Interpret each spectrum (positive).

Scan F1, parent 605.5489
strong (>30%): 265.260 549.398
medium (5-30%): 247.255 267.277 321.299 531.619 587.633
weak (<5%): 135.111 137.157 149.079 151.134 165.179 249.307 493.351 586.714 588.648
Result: Composition C39H73O4+; not identified further. This scan alone may not settle the call. RT = 54.2 min

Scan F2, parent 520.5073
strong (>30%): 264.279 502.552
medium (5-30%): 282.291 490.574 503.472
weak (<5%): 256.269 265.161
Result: Composition C34H66NO2+; not identified further. This scan alone may not settle the call. Some main peaks are unassigned, so the spectrum may be mixed. RT = 53.9 min

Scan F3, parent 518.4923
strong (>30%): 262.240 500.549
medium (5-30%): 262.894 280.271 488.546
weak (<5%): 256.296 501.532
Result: Composition C34H64NO2+; not identified further. This scan alone may not settle the call. Some main peaks are unassigned, so the spectrum may be mixed. RT = 54.6 min

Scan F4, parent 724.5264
strong (>30%): 361.362 364.286 [C22H38NO3+]
medium (5-30%): 706.609
weak (<5%): 365.152 583.588
Result: Composition C41H75NO7P+; not identified further. Class: Glycerophospholipids. This scan alone may not settle the call. RT = 56.6 min

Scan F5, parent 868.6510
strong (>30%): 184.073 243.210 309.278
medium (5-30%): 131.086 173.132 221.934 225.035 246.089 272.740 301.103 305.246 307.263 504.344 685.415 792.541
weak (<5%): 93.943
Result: Small ions: 173.132 C13H17+, 131.086 C10H11+. No confident formula. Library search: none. RT = 57.6 min

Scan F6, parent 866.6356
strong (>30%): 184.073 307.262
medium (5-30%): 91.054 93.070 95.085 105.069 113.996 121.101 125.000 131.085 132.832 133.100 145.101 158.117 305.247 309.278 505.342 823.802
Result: Small ions: 145.101 C11H13+, 131.085 C10H11+, 121.101 C9H13+, 95.085 C7H11+, 93.070 C7H9+, 91.054 C7H7+. No confident formula. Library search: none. RT = 55.9 min

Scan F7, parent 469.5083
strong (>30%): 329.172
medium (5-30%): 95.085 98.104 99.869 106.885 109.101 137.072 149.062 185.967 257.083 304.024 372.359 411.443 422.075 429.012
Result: Ion formula probably C30H65N2O+. This scan alone may not settle the call. RT = 56.2 min

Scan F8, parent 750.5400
strong (>30%): 184.073 [C5H15NO4P+]
medium (5-30%): 185.076 186.077
weak (<5%): 125.000 359.257 387.288 [C25H39O3+]
Result: Ion formula probably C43H77NO7P+. Class: Glycerophospholipids. RT = 58.3 min

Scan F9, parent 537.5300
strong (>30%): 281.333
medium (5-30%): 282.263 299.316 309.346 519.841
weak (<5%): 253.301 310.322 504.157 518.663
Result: Composition C34H69N2O2+; not identified further. This scan alone may not settle the call. Some main peaks are unassigned, so the spectrum may be mixed. RT = 58.3 min

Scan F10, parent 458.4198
strong (>30%): 241.215 [C15H29O2+] 386.341
medium (5-30%): 95.086 [C7H11+] 109.101 [C8H13+] 135.080 [C9H11O+] 149.059 229.159 246.185 372.323 400.389 401.398 [C25H53O3+] 414.371 440.428
weak (<5%): 97.101 [C7H13+] 121.101 183.173 230.161 441.427
Result: C27H56NO4+; most likely C27H52O4 as [M+NH4]+. No structure assigned. Class: Fatty Acyls. RT = 55.8 min.
Ranked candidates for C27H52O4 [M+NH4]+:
2-dodecanoyloxypropyl dodecanoate, CCCCCCCCCCCC(=O)OCC(C)OC(=O)CCCCCCCCCCC, p=30%
3-dodecanoyloxypropyl dodecanoate, CCCCCCCCCCCC(=O)OCCCOC(=O)CCCCCCCCCCC, p=7%
not listed, p=63%

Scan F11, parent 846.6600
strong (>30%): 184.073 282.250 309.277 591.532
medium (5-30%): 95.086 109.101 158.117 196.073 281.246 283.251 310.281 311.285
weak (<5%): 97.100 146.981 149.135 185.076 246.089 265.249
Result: Small ions: 109.101 C8H13+, 95.086 C7H11+. No confident formula. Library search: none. RT = 57.5 min

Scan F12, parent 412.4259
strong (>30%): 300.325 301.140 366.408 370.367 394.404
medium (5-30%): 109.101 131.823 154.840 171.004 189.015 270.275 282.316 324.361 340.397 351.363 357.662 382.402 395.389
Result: Small ions: 109.101 C8H13+. No confident formula. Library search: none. RT = 53.4 min

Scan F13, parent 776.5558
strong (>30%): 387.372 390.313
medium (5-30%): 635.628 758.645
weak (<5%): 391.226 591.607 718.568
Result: Tentatively the lipid PE 40:5 (C45H80NO8P, [M+H-H2O]+). RT = 57.3 min

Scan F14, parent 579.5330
strong (>30%): 95.085 [C7H11+] 97.101 [C7H13+] 109.101 [C8H13+] 123.117 [C9H15+] 579.532 [C37H71O4+ (precursor)]
medium (5-30%): 111.117 [C8H15+] 121.101 [C9H13+] 125.132 [C9H17+] 135.117 [C10H15+] 137.132 [C10H17+] 151.148 [C11H19+] 239.236 [C16H31O+] 267.268 [C18H35O+] 327.077 453.218
weak (<5%): 93.070 [C7H9+] 165.163 [C12H21+] 221.226
Result: Ion formula probably C37H71O4+. RT = 54.0 min

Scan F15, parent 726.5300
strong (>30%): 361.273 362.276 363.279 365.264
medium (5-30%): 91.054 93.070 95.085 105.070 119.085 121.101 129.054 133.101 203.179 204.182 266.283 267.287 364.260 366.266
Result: Small ions: 133.101 C10H13+, 121.101 C9H13+, 119.085 C9H11+, 105.070 C8H9+, 95.085 C7H11+, 93.070 C7H9+, 91.054 C7H7+. Often a marker: 91.054 (benzyl or tropylium); isomers are possible. No confident formula. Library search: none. RT = 56.8 min

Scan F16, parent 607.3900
strong (>30%): 551.364 [C35H52O3P+]
medium (5-30%): 495.336
weak (<5%): 552.107
Result: C38H56O4P+; most likely C38H55O4P as [M+H]+. No structure assigned. This scan alone may not settle the call. RT = 55.5 min.
Ranked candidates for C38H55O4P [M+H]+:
CC(C)(C)c1ccc(OP(=O)(Oc2ccc(C(C)(C)C)cc2C(C)(C)C)Oc2ccc(C(C)(C)C)cc2C(C)(C)C)cc1 (in silico), p=12%
(2-tert-butylphenyl) bis(2,4-ditert-butylphenyl) phosphate, CC(C)(C)c1ccc(OP(=O)(Oc2ccccc2C(C)(C)C)Oc2ccc(C(C)(C)C)cc2C(C)(C)C)c(C(C)(C)C)c1, p=3%
not listed, p=85%

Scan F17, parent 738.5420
strong (>30%): 378.314
medium (5-30%): 361.336 [C24H43NO+•] 720.667
weak (<5%): 350.297 379.067
Result: Composition C42H77NO7P+; not identified further. Class: Glycerophospholipids. This scan alone may not settle the call. RT = 57.7 min

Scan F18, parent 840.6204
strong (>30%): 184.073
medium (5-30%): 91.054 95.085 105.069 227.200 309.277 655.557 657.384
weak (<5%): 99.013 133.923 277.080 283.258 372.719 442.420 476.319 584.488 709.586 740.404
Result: Small ions: 105.069 C8H9+, 95.085 C7H11+, 91.054 C7H7+. No confident formula. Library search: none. RT = 54.4 min

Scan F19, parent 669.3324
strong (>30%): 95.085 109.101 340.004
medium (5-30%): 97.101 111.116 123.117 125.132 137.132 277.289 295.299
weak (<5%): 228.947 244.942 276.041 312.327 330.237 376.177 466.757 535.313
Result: Small ions: 137.132 C10H17+, 125.132 C9H17+, 123.117 C9H15+, 111.116 C8H15+, 109.101 C8H13+, 97.101 C7H13+, 95.085 C7H11+. No confident formula. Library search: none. RT = 57.5 min

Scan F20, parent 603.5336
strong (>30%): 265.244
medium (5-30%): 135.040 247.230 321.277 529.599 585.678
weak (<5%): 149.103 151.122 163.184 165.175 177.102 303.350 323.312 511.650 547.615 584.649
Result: Ion formula probably C39H71O4+. RT = 57.6 min

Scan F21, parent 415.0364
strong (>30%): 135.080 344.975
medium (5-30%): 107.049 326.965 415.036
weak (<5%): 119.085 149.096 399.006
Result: Likely inorganic or metal-containing ion. This scan alone may not settle the call. RT = 56.3 min

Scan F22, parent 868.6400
strong (>30%): 184.073 [C5H15NO4P+] 246.088 [C10H17NO4P+] 307.263 [C20H35O2+] 308.265
medium (5-30%): 95.086 [C7H11+] 99.044 [C5H7O2+] 106.883 109.101 [C8H13+] 123.115 233.068 [C12H11NO4+•] 304.234 305.247 [C20H33O2+] 306.249 309.270 565.525 613.521 [C40H69O4+] 685.508 719.051
Result: Ion formula probably C49H91NO9P+. RT = 55.1 min

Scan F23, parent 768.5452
strong (>30%): 146.981 [C2H5NaO4P+] 184.073 563.502 585.484 627.524
medium (5-30%): 91.054 [C7H7+] 93.070 [C7H9+] 95.085 [C7H11+] 109.101 [C8H13+] 119.085 [C9H11+] 121.101 [C9H13+] 339.289 340.292 341.295 625.518 626.521 [C35H74NNaO4P+] 709.475 [C38H71NaO8P+] 768.549 [C41H80NNaO8P+ (precursor)]
Result: Ion formula probably C41H80NNaO8P+. This scan alone may not settle the call. RT = 55.5 min

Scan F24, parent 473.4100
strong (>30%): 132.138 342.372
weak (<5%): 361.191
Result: Ranked ion formulas (unconfirmed): C30H53N2O2+ (86% of fragment height). If right, neutral C30H52N2O2, [M+H]+. Under C30H53N2O2+: peaks explained: 342.372 C22H48NO+, 132.138 C7H18NO+. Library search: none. RT = 54.7 min

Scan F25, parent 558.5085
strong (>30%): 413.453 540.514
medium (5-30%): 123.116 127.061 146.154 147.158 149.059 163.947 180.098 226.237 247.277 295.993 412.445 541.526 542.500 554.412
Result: Ion formula probably C33H68NO5+. This scan alone may not settle the call. RT = 54.7 min

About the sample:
Species: Homo sapiens
Mass spectrometer: LTQ Orbitrap Velos
This injection: time: 12 h; material: primary lung fibroblasts; method: lipidomics LC-MS/MS, HSST3 column, positive mode; treatment: icMERS-CoV infection
Dataset: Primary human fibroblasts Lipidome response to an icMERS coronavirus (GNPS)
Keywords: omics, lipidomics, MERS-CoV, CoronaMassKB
